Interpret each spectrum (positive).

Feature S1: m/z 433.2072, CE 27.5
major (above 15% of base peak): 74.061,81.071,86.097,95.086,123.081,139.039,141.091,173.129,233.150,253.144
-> Losses from the precursor: C6H12O6 to 253.144. Fragments with one fitting formula: 173.129 C8H17N2O2+, 141.091 C8H13O2+, 139.039 C7H7O3+, 123.081 C8H11O+, 95.086 C7H11+. No formula scored well. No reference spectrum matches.

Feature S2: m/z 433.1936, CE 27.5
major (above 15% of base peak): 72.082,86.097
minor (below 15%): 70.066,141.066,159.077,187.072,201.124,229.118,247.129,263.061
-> Peaks explained: 86.097 C5H12N+, 72.082 C4H10N+. C17H29N4O9+; most likely C17H28N4O9 as [M+H]+. No structure assigned.

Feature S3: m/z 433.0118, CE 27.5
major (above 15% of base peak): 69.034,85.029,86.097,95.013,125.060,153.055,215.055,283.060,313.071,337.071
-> Fragments with one fitting formula: 153.055 C8H9O3+, 125.060 C7H9O2+, 95.013 C5H3O2+. No formula scored well. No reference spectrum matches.

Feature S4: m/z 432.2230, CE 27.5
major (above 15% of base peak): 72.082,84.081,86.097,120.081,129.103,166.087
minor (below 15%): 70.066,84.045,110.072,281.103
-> Fragments with one fitting formula: 166.087 C9H12NO2+, 129.103 C6H13N2O+, 120.081 C8H10N+, 110.072 C5H8N3+. No formula scored well. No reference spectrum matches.

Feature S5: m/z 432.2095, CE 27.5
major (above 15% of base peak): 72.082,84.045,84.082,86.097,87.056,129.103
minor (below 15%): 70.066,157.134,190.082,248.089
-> Fragments with one fitting formula: 157.134 C8H17N2O+, 129.103 C6H13N2O+. No formula scored well. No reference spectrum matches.

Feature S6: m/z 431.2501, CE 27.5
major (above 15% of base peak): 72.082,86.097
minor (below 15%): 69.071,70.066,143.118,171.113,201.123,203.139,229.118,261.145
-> Fragment formulas: 86.097 C5H12N+, 72.082 C4H10N+. C19H35N4O7+; most likely C19H34N4O7 as [M+H]+. No structure assigned.

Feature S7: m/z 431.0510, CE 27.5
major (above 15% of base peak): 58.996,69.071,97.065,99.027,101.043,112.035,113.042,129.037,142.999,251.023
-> Fragments with one fitting formula: 97.065 C6H9O+. No formula scored well. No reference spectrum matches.

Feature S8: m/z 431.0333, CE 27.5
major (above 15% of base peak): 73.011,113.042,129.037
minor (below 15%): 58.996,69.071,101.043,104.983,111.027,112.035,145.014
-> Formula candidates: C14H15N4O8S2+, score 0.12. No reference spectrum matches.

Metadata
Organism listed for the study: Allium macrostemon
Mass spectrometer: Q Exactive
Study: Reference metabolome of Allium macrostemon, several tissues, redundant spectra removed
